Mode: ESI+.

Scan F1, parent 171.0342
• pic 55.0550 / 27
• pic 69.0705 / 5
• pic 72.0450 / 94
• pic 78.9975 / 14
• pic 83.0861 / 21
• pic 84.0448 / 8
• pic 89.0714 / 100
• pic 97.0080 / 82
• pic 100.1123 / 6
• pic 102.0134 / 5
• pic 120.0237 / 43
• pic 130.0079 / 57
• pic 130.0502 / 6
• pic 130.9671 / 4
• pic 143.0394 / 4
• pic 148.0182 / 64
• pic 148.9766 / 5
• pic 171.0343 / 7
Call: No confident formula. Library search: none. Elutes at 7.5 min.

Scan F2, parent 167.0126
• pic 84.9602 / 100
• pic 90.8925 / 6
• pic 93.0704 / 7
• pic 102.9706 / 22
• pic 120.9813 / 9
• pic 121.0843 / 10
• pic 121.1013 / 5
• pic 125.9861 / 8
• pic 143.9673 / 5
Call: Likely inorganic or metal-containing ion. Estimated probability 0.80. Elutes at 7.5 min.

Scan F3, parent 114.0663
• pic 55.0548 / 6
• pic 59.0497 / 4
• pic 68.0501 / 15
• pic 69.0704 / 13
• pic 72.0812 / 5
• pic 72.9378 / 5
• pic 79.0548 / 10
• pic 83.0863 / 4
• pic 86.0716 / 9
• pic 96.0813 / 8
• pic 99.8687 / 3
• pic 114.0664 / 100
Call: Composition C4H8N3O+; not identified further. Elutes at 7.6 min.

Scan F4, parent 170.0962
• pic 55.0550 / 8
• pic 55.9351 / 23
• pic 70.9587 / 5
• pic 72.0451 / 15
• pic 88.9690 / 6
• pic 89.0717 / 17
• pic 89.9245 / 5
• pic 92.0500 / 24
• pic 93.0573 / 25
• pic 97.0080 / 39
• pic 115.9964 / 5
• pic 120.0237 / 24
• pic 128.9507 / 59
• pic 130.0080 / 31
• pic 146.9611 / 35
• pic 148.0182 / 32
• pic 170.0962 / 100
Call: Tentative composition C12H12N+. Much of the strong signal is not assigned to this ion. Elutes at 7.6 min.

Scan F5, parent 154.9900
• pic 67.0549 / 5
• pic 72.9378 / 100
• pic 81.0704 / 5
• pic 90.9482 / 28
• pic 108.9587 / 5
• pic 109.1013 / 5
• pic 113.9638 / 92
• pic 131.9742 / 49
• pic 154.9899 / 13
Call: Likely inorganic or metal-containing ion. Estimated probability 0.80. Elutes at 7.6 min.

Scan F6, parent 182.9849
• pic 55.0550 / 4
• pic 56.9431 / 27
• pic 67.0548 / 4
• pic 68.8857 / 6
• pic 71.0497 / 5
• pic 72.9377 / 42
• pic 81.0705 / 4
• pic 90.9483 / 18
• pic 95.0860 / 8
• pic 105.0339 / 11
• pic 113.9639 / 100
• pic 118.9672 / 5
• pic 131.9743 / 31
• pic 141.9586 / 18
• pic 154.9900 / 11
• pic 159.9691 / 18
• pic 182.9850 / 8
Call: Likely inorganic or metal-containing ion. Estimated probability 0.80. Elutes at 7.6 min.

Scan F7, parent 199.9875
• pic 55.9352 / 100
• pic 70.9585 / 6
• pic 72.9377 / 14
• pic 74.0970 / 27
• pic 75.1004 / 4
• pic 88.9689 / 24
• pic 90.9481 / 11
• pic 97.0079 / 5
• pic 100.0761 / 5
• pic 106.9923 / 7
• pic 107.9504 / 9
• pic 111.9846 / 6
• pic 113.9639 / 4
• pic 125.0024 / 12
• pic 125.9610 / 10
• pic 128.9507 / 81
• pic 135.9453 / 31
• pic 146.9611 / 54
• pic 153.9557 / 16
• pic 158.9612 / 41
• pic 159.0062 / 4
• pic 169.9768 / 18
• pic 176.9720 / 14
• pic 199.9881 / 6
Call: Likely inorganic or metal-containing ion. Estimated probability 0.80. Elutes at 7.6 min.

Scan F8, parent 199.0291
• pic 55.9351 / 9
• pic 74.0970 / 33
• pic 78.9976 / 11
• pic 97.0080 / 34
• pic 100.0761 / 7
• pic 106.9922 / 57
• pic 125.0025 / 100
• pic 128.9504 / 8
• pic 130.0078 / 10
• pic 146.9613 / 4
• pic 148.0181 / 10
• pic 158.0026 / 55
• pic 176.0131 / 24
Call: No confident formula. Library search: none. Elutes at 7.6 min.

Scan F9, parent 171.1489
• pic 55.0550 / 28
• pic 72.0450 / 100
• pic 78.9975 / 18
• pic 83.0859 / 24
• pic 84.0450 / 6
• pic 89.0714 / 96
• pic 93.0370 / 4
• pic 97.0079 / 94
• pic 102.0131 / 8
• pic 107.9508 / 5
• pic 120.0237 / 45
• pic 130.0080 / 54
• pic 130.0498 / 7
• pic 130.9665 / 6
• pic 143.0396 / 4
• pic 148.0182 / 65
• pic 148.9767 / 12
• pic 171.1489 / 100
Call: C9H19N2O+; most likely C9H18N2O as [M+H]+. No structure assigned. Elutes at 7.6 min.

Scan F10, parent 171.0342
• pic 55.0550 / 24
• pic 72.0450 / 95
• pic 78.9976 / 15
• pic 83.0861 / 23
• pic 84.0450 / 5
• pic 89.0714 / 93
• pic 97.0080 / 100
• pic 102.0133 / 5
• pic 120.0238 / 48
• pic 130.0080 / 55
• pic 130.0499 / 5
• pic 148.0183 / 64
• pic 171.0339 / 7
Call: No confident formula. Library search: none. Elutes at 7.7 min.

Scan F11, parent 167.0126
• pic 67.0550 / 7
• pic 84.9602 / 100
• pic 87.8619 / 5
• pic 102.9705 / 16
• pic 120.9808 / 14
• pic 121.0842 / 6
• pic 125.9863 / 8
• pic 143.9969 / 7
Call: Likely inorganic or metal-containing ion. Estimated probability 0.80. Elutes at 7.7 min.

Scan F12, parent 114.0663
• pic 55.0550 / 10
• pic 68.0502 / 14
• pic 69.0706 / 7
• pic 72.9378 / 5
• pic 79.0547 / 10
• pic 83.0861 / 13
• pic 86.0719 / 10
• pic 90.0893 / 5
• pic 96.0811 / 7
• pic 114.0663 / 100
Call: Composition C4H8N3O+; not identified further. Elutes at 7.7 min.

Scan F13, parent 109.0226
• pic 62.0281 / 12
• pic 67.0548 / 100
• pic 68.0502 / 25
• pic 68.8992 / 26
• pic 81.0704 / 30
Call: No confident formula. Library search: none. Elutes at 7.7 min.

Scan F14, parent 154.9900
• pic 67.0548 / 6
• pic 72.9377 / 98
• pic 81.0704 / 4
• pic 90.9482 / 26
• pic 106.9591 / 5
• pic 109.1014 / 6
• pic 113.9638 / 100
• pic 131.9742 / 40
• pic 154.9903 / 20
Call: Likely inorganic or metal-containing ion. Estimated probability 0.80. Elutes at 7.7 min.

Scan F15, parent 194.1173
• pic 58.0658 / 34 <C3H8N+ loss of C8H8O2>
• pic 82.9339 / 6
• pic 107.0495 / 9 <C7H7O+ loss of C4H9NO>
• pic 109.9590 / 9
• pic 118.9549 / 4
• pic 130.0169 / 5
• pic 135.0439 / 75 <C8H7O2+ loss of C3H9N>
• pic 141.9700 / 9
• pic 149.0592 / 5 <C9H9O2+ loss of C2H7N>
• pic 194.1174 / 100 <precursor>
Call: [M]+ of C11H16NO2; best candidate, uncertain: (4-carboxyphenyl)methyl-trimethylazanium, C[N+](C)(C)Cc1ccc(C(=O)O)cc1. Estimated probability 0.56. Elutes at 7.7 min.
Candidates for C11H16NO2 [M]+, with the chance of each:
- (4-carboxyphenyl)methyl-trimethylazanium, C[N+](C)(C)Cc1ccc(C(=O)O)cc1: 0.56
- (3-carboxyphenyl)methyl-trimethylazanium, C[N+](C)(C)Cc1cccc(C(=O)O)c1: 0.06
- not listed: 0.38

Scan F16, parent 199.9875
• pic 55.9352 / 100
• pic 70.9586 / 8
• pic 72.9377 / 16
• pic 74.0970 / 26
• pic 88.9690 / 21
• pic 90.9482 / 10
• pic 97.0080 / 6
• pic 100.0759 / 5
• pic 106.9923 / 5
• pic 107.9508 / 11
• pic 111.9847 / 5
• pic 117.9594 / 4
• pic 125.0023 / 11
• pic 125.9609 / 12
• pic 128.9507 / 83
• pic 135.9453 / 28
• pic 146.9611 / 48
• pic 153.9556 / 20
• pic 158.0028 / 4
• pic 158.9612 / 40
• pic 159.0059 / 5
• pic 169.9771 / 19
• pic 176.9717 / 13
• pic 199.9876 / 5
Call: Likely inorganic or metal-containing ion. Estimated probability 0.80. Elutes at 7.7 min.

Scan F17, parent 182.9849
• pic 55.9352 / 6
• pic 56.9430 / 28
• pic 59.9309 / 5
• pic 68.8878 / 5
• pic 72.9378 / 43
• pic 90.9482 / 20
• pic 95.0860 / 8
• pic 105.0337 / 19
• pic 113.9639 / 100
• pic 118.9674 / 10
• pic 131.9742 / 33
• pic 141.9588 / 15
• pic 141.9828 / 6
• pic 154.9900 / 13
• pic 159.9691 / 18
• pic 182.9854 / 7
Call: Likely inorganic or metal-containing ion. Estimated probability 0.80. Elutes at 7.7 min.

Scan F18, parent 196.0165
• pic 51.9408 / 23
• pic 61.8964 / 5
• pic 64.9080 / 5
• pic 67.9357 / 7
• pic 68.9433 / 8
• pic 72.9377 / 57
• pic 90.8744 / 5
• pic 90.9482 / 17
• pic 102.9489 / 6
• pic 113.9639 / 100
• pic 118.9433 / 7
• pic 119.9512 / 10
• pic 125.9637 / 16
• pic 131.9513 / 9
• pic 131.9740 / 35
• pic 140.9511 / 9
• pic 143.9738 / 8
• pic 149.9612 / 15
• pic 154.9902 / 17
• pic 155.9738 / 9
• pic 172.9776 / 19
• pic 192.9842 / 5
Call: Likely inorganic or metal-containing ion. Estimated probability 0.80. Elutes at 7.7 min.

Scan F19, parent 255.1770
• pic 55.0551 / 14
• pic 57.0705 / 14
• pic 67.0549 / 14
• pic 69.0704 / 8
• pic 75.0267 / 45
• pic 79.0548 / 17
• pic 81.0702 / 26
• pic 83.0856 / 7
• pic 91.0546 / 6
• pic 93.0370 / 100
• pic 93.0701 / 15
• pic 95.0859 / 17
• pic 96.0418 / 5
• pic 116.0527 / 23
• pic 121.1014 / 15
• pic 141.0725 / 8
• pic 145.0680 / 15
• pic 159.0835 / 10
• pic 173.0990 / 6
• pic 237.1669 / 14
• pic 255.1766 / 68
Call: Precursor loses H2O to 237.1669. Ranked ion formulas (unconfirmed): C15H27OS+ 0.59. If C15H27OS+: fragments: 237.1669 C15H25S+, 173.0990 C9H17OS+, 159.0835 C8H15OS+, 145.0680 C7H13OS+, 121.1014 C9H13+, 95.0859 C7H11+, 93.0701 C7H9+, 93.0370 C3H9OS+, 91.0546 C7H7+, 83.0856 C6H11+, 81.0702 C6H9+, 79.0548 C6H7+, 75.0267 C3H7S+, 69.0704 C5H9+, 67.0549 C5H7+, 57.0705 C4H9+, 55.0551 C4H7+. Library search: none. Elutes at 7.7 min.

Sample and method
Organism or sample type: Mus musculus
MS platform: Q Exactive
Preparation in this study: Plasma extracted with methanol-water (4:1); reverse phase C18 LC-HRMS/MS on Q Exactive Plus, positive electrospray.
Material: blood plasma
Extract: methanol-water (4:1)
Treatment: antibiotics
Strain: C57Bl/6j
Method: C18 positive, Q Exactive Plus
Health: healthy
Study: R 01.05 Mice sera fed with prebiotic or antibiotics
Keywords: C57Bl/6, Mice, plasma
